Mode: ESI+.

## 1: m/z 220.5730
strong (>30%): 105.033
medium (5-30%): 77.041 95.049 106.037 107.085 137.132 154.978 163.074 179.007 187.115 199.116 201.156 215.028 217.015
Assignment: No confident formula. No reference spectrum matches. tR 5.6 min.

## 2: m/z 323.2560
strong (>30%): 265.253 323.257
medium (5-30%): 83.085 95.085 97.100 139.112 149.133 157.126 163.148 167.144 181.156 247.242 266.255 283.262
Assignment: By mass alone: 163.148 C12H19+, 139.112 C9H15O+, 95.085 C7H11+, 83.085 C6H11+. No confident formula. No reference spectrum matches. tR 5.9 min.

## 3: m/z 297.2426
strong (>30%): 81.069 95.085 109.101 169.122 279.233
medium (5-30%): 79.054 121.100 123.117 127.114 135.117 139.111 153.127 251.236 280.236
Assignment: The ion is C18H33O3+. tR 5.7 min.
Fragment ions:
  79.054 C6H7+
  81.069 C6H9+
  95.085 C7H11+
  109.101 C8H13+ loss of C10H20O3
  121.100 C9H13+ loss of C9H20O3
  123.117 C9H15+ loss of C9H18O3
  135.117 C10H15+ loss of C8H18O3
  139.111 C9H15O+ loss of C9H18O2
  153.127 C10H17O+ loss of C8H16O2
  169.122 C10H17O2+ loss of C8H16O
  251.236 C17H31O+ loss of CH2O2

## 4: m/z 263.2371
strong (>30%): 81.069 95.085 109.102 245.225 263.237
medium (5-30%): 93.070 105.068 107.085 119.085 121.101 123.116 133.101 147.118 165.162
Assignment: A weak lead: FA 18:2, C18H32O2, [M+H-H2O]+. tR 5.5 min.
Fragment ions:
  81.069 C6H9+ loss of C12H22O
  93.070 C7H9+ loss of C11H22O
  95.085 C7H11+ loss of C11H20O
  107.085 C8H11+ loss of C10H20O
  109.102 C8H13+ loss of C10H18O
  119.085 C9H11+ loss of C9H20O
  121.101 C9H13+ loss of C9H18O
  123.116 C9H15+ loss of C9H16O
  133.101 C10H13+ loss of C8H18O
  245.225 C18H29+ loss of H2O
  263.237 C18H31O+ (precursor)

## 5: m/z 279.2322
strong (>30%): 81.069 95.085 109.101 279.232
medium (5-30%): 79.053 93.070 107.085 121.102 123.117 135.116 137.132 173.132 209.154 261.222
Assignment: Likely the lipid FA 18:3 (C18H30O2, [M+H]+). tR 5.3 min.
Fragment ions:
  79.053 C6H7+
  81.069 C6H9+ loss of C12H22O2
  93.070 C7H9+ loss of C11H22O2
  95.085 C7H11+ loss of C11H20O2
  107.085 C8H11+ loss of C10H20O2
  109.101 C8H13+ loss of C10H18O2
  121.102 C9H13+ loss of C9H18O2
  123.117 C9H15+ loss of C9H16O2
  135.116 C10H15+ loss of C8H16O2
  137.132 C10H17+ loss of C8H14O2
  279.232 C18H31O2+ (precursor)

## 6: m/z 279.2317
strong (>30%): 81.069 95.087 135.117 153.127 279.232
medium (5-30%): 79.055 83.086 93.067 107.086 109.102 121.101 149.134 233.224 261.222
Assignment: The ion is C18H31O2+. A better scan would help confirm this. tR 5.8 min.
Fragment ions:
  79.055 C6H7+
  81.069 C6H9+ loss of C12H22O2
  83.086 C6H11+ loss of C12H20O2
  109.102 C8H13+ loss of C10H18O2
  121.101 C9H13+ loss of C9H18O2
  135.117 C10H15+ loss of C8H16O2
  153.127 C10H17O+ loss of C8H14O
  279.232 C18H31O2+ (precursor)

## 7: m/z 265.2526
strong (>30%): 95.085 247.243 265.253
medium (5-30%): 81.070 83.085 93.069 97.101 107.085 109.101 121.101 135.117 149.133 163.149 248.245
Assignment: The ion is C18H33O+. tR 5.9 min.
Fragment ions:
  81.070 C6H9+ loss of C12H24O
  83.085 C6H11+ loss of C12H22O
  93.069 C7H9+ loss of C11H24O
  95.085 C7H11+ loss of C11H22O
  97.101 C7H13+ loss of C11H20O
  107.085 C8H11+ loss of C10H22O
  109.101 C8H13+ loss of C10H20O
  121.101 C9H13+ loss of C9H20O
  135.117 C10H15+ loss of C8H18O
  149.133 C11H17+ loss of C7H16O
  265.253 C18H33O+ (precursor)

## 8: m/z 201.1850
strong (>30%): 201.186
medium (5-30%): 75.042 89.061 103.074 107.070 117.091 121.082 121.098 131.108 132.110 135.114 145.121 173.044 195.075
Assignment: Likely formula C12H24O2 ([M+H]+, ion C12H25O2+). tR 5.6 min.

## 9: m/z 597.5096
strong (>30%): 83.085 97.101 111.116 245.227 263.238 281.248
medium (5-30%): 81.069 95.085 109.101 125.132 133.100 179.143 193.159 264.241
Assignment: The ion is C36H69O6+. tR 5.5 min.
Fragment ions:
  81.069 C6H9+
  83.085 C6H11+
  95.085 C7H11+
  97.101 C7H13+
  109.101 C8H13+
  111.116 C8H15+
  125.132 C9H17+
  133.100 C10H13+
  179.143 C12H19O+
  193.159 C13H21O+
  245.227 C18H29+

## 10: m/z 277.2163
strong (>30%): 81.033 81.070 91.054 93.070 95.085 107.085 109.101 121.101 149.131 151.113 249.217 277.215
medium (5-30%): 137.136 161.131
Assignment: The ion is C18H29O2+. tR 5.5 min.

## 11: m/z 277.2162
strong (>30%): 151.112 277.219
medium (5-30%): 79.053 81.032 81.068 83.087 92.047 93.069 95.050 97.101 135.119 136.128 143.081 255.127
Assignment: By mass alone: 151.112 C10H15O+, 97.101 C7H13+. No confident formula. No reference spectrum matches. tR 5.6 min.

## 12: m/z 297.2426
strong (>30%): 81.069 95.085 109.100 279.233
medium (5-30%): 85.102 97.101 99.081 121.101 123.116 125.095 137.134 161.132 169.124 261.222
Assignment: The ion is C18H33O3+. tR 5.7 min.
Fragment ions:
  81.069 C6H9+
  85.102 C6H13+
  95.085 C7H11+
  97.101 C7H13+
  99.081 C6H11O+ loss of C12H22O2
  109.100 C8H13+ loss of C10H20O3
  121.101 C9H13+ loss of C9H20O3
  123.116 C9H15+ loss of C9H18O3
  161.132 C12H17+ loss of C6H16O3

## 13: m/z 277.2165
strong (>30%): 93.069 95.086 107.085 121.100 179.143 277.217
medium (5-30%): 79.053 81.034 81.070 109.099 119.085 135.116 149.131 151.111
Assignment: The ion is C18H29O2+. A better scan would help confirm this. tR 5.4 min.
Fragment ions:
  81.034 C5H5O+ loss of C13H24O
  81.070 C6H9+ loss of C12H20O2
  95.086 C7H11+ loss of C11H18O2
  107.085 C8H11+ loss of C10H18O2
  119.085 C9H11+ loss of C9H18O2
  121.100 C9H13+ loss of C9H16O2
  135.116 C10H15+ loss of C8H14O2
  149.131 C11H17+ loss of C7H12O2
  151.111 C10H15O+ loss of C8H14O
  179.143 C12H19O+ loss of C6H10O
  277.217 C18H29O2+ (precursor)

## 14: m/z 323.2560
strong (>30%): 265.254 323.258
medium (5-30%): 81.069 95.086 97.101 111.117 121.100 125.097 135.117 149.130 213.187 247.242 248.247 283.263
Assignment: By mass alone: 111.117 C8H15+, 97.101 C7H13+, 95.086 C7H11+, 81.069 C6H9+. No confident formula. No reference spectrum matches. tR 6.0 min.

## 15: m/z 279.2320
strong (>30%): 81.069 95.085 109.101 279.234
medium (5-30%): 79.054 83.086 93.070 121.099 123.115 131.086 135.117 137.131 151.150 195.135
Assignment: Likely the lipid FA 18:3 (C18H30O2, [M+H]+). tR 5.3 min.
Fragment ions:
  79.054 C6H7+
  81.069 C6H9+ loss of C12H22O2
  83.086 C6H11+ loss of C12H20O2
  93.070 C7H9+ loss of C11H22O2
  95.085 C7H11+ loss of C11H20O2
  109.101 C8H13+ loss of C10H18O2
  131.086 C10H11+ loss of C8H20O2
  135.117 C10H15+ loss of C8H16O2
  137.131 C10H17+ loss of C8H14O2
  279.234 C18H31O2+ (precursor)

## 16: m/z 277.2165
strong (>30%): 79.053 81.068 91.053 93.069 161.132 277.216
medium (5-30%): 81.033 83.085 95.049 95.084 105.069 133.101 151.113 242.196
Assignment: The ion is C18H29O2+. tR 5.6 min.

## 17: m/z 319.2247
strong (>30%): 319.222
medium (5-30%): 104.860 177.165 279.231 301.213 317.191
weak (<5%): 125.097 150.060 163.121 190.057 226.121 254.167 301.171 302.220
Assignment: A weak lead: FA 18:2;O, C18H32O3, [M+Na]+. tR 5.3 min.

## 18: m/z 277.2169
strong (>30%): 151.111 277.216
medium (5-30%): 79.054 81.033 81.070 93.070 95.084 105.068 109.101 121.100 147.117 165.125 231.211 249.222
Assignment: The ion is C18H29O2+. tR 5.6 min.

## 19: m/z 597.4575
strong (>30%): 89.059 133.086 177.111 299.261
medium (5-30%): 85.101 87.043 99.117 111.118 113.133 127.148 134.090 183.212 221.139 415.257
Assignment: Likely formula C31H64O10 ([M+H]+, ion C31H65O10+). tR 6.1 min.
Fragment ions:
  85.101 C6H13+
  87.043 C4H7O2+
  89.059 C4H9O2+
  99.117 C7H15+
  111.118 C8H15+
  113.133 C8H17+
  127.148 C9H19+
  133.086 C6H13O3+
  177.111 C8H17O4+
Possible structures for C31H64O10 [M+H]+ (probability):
  CCCCCCCCCCCCCOCCOCCOCCOCCOCCOCCOCCOCCOCCO (0.35)
  CCCCCCCCCCC(C)COCCOCCOCCOCCOCCOCCOCCOCCOCCO (0.04)
  CC(C)CCCCCCCCCCOCCOCCOCCOCCOCCOCCOCCOCCOCCO (0.04)
  CCCCCCCC(CCCCC)OCCOCCOCCOCCOCCOCCOCCOCCOCCO (0.03)
  other (0.54)

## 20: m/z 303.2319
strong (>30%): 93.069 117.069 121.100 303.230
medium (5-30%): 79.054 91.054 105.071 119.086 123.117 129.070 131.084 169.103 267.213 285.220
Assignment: The ion is C20H31O2+. tR 5.4 min.

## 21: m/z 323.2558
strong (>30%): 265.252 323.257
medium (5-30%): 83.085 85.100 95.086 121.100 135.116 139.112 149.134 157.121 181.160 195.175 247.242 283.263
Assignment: By mass alone: 83.085 C6H11+. No confident formula. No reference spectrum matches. tR 5.9 min.

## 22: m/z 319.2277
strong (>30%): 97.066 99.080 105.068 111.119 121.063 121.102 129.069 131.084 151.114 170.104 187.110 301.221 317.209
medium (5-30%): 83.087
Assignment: Best ion formula, uncertain: C20H31O3+. tR 5.6 min.

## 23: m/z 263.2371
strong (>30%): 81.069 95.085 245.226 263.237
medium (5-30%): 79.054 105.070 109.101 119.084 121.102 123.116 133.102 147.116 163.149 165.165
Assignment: A weak lead: FA 18:2, C18H32O2, [M+H-H2O]+. tR 5.5 min.
Fragment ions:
  79.054 C6H7+ loss of C12H24O
  81.069 C6H9+ loss of C12H22O
  95.085 C7H11+ loss of C11H20O
  105.070 C8H9+ loss of C10H22O
  109.101 C8H13+ loss of C10H18O
  147.116 C11H15+ loss of C7H16O
  245.226 C18H29+ loss of H2O
  263.237 C18H31O+ (precursor)

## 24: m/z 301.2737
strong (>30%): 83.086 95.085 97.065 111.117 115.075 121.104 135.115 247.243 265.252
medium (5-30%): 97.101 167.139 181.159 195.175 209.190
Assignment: Likely formula C18H36O3 ([M+H]+, ion C18H37O3+). tR 5.9 min.

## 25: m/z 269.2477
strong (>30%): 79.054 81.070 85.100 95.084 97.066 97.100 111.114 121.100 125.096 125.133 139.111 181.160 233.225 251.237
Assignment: The ion is C17H33O2+. tR 5.5 min.

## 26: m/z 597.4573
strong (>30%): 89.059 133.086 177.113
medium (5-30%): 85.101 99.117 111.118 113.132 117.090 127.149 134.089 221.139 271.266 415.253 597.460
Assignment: Likely formula C31H64O10 ([M+H]+, ion C31H65O10+). tR 6.0 min.
Fragment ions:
  85.101 C6H13+
  89.059 C4H9O2+
  99.117 C7H15+
  113.132 C8H17+
  117.090 C6H13O2+
  133.086 C6H13O3+
  415.253 C18H39O10+ loss of C13H26
  597.460 C31H65O10+ (precursor)
Possible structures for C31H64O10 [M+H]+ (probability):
  CCCCCCCCCCCCCOCCOCCOCCOCCOCCOCCOCCOCCOCCO (0.35)
  CCCCCCCCCCC(C)COCCOCCOCCOCCOCCOCCOCCOCCOCCO (0.04)
  CC(C)CCCCCCCCCCOCCOCCOCCOCCOCCOCCOCCOCCOCCO (0.04)
  CCCCCCCC(CCCCC)OCCOCCOCCOCCOCCOCCOCCOCCOCCO (0.03)
  other (0.54)

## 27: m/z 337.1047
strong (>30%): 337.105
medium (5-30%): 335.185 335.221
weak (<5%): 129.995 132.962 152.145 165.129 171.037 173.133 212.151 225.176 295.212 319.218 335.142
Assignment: Best ion formula, uncertain: C18H18NaO5+. Another ion of the same compound would help confirm this. tR 5.4 min.

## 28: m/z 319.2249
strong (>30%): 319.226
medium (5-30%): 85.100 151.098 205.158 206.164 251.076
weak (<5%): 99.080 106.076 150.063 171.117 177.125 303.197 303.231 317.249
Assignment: By mass alone: 151.098 C7H11N4+, 99.080 C6H11O+. No confident formula. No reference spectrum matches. tR 5.8 min.

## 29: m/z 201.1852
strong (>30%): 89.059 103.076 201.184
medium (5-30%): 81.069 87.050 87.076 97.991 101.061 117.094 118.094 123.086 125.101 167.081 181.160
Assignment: Likely formula C12H24O2 ([M+H]+, ion C12H25O2+). tR 5.7 min.

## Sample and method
Species: Homo sapiens
Acquired on: maXis
Sample metadata: extract: ethanol extraction; recent antibiotic use: <6 months; material: stool
Title: CMI - UVA Fecal Metabolomics 10.11.2018
Tags: CMI, GNPS, Fecal, Metabolomics
MassIVE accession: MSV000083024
